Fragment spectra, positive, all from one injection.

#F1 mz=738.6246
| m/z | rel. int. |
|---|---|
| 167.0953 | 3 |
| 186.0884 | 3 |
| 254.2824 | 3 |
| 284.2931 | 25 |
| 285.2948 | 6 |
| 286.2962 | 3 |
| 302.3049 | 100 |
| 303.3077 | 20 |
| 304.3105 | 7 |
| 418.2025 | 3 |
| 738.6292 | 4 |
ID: Likely the lipid HexCer 38:1;O2 (C44H85NO8, [M+H-H2O]+). Estimated probability 0.78. RT 6.5 min.
Peak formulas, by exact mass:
284.2931 C18H38NO+
302.3049 C18H40NO2+
738.6292 C44H84NO7+ (precursor)

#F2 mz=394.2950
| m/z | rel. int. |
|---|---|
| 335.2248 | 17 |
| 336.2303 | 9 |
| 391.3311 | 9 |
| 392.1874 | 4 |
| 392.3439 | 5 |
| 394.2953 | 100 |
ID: Tentative composition C23H40NO4+. This scan alone may not settle the call. RT 6.5 min.

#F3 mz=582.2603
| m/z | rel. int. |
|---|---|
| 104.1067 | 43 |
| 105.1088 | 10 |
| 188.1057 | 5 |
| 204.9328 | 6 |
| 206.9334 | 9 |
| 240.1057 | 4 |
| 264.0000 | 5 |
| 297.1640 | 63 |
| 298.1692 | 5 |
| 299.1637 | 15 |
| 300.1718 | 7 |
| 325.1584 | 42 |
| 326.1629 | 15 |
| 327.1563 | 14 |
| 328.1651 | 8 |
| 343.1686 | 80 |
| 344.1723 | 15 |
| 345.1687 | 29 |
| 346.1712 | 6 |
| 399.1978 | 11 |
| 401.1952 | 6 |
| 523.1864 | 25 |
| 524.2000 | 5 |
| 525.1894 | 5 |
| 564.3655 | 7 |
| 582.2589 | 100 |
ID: Losses from the precursor: C3H9N to 523.1864. By mass alone: 104.1067 C5H14NO+. Often a marker: 104.1067 (choline); isomers are possible. RT 6.5 min.

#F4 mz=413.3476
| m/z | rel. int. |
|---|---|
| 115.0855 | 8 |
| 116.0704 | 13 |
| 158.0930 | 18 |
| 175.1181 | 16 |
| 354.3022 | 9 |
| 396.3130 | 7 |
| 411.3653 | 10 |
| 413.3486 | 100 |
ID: Tentatively C16:0 N-Acyl Arginine, CCCCCCCCCCCCCCCC(=O)NC(CCCN=C(N)N)C(=O)O or a related isomer (C22H44N4O3, [M+H]+). Class: Carboxylic acids and derivatives. Estimated probability 0.66. RT 6.5 min.
Peak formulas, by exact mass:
116.0704 C5H10NO2+
158.0930 C6H12N3O2+
175.1181 C6H15N4O2+
413.3486 C22H45N4O3+ (precursor)
Chance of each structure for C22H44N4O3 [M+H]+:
C16:0 N-Acyl Arginine, CCCCCCCCCCCCCCCC(=O)NC(CCCN=C(N)N)C(=O)O, p=0.66
not listed, p=0.34

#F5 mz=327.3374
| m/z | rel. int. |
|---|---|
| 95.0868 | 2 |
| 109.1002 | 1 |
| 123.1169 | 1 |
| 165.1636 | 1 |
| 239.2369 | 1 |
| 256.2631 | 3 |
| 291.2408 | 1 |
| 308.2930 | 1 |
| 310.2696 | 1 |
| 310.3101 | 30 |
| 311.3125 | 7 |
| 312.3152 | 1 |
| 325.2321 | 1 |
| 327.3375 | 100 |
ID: C20H43N2O+; most likely C20H42N2O as [M+H]+. No structure assigned. Class: Fatty Acyls. Estimated probability 0.98. RT 6.7 min.
Peak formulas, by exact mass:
123.1169 C9H15+
239.2369 C16H31O+
256.2631 C16H34NO+
310.3101 C20H40NO+
327.3375 C20H43N2O+ (precursor)
Chance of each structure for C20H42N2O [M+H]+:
palmitoylputrescine, CCCCCCCCCCCCCCCC(=O)NCCCCN, p=0.30
N-(2-aminoethyl)octadecanamide, CCCCCCCCCCCCCCCCCC(=O)NCCN, p=0.04
not listed, p=0.66

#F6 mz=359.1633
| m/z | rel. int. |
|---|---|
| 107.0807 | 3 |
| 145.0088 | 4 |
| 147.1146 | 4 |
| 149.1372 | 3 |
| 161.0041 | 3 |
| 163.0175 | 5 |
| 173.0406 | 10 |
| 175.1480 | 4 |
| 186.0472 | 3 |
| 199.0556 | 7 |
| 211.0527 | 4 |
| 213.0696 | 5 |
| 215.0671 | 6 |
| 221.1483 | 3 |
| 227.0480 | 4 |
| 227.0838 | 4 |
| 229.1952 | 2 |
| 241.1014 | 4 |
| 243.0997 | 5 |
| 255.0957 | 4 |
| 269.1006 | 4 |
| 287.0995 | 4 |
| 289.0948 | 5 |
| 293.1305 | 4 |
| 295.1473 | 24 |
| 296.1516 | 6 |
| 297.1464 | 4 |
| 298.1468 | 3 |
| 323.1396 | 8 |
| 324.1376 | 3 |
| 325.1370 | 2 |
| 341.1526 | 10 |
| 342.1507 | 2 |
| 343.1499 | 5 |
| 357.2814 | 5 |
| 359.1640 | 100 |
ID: Tentative composition C16H27N2O5S+. Estimated probability 0.58. RT 6.8 min.
Peak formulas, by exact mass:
107.0807 C3H11N2O2+
175.1480 C13H19+
211.0527 C9H11N2O2S+
213.0696 C9H13N2O2S+
215.0671 C8H11N2O5+
221.1483 C9H21N2O4+
227.0480 C9H11N2O3S+
227.0838 C10H15N2O2S+
241.1014 C11H17N2O2S+
243.0997 C7H19N2O5S+
255.0957 C15H15N2S+
293.1305 C15H21N2O2S+
295.1473 C15H23N2O2S+
298.1468 C15H24NO3S+
341.1526 C16H25N2O4S+
359.1640 C16H27N2O5S+ (precursor)

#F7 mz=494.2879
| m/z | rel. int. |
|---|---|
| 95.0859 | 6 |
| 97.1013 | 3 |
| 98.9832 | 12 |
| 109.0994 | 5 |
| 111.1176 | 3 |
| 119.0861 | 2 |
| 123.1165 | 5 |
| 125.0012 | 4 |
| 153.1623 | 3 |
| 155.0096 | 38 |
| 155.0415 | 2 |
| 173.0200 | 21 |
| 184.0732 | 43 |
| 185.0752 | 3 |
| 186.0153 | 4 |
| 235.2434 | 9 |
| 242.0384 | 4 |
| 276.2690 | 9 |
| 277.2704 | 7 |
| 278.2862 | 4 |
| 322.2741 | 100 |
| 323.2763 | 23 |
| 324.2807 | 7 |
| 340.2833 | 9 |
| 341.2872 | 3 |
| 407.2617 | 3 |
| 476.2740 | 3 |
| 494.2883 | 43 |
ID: C23H45NO8P+; most likely C23H44NO8P as [M+H]+. No structure assigned. Class: Glycerophospholipids. Estimated probability 0.78. RT 6.8 min.
Peak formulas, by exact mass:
95.0859 C7H11+
98.9832 H4O4P+
123.1165 C9H15+
155.0096 C3H8O5P+
173.0200 C3H10O6P+
184.0732 C5H15NO4P+
276.2690 C19H34N+
322.2741 C20H36NO2+
340.2833 C20H38NO3+
494.2883 C23H45NO8P+ (precursor)

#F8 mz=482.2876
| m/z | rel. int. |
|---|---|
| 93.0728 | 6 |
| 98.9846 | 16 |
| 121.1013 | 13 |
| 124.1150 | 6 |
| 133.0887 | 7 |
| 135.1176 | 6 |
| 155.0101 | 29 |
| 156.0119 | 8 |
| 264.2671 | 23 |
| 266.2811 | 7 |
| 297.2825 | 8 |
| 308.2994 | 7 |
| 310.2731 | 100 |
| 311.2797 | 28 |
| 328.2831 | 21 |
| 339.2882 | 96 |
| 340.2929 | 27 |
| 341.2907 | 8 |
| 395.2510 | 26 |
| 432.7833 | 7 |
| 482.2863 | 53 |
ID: A weak lead: LPS O-16:1, C22H44NO8P, [M+H]+. Estimated probability 0.61. RT 6.9 min.
Peak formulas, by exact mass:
98.9846 H4O4P+
121.1013 C9H13+
135.1176 C10H15+
155.0101 C3H8O5P+
264.2671 C18H34N+
310.2731 C19H36NO2+
328.2831 C19H38NO3+
339.2882 C21H39O3+
482.2863 C22H45NO8P+ (precursor)

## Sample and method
Sample origin: Homo sapiens
Instrument: maXis
Study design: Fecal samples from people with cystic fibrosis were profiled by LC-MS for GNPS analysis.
Material: feces
Clinical group: cystic fibrosis
Study: CF Fecal study
Keywords: cystic fibrosis, fecal
